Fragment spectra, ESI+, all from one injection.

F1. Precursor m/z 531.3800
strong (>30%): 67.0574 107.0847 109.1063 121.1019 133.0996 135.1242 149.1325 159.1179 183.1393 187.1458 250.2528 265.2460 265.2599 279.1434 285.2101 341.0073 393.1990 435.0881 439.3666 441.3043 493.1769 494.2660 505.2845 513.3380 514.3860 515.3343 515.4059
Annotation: Ion formula probably C31H51N2O5+. RT = 381 s

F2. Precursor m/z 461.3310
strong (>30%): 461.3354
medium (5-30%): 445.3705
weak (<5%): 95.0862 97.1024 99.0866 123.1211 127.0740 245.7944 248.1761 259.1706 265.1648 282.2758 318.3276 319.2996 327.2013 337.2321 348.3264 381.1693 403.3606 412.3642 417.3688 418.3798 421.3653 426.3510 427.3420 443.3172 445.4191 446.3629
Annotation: Neutral losses: H2S to 427.3420. Low-mass fragments fit 95.0862 C7H11+. No confident formula. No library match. RT = 381 s

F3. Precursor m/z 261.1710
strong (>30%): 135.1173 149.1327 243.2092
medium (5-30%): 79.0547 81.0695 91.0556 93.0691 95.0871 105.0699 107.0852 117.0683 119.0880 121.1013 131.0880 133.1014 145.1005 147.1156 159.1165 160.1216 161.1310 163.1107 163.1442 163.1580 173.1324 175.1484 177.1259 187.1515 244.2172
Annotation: Low-mass fragments fit 81.0695 C6H9+. No confident formula. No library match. RT = 381 s

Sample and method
Sample origin: Lecanicillium psalliotae
MS platform: Xevo TQ MS
Medium: brown rice
Strain: H35
Data set: L psaliote H35 pure compared on three substrates
Accession: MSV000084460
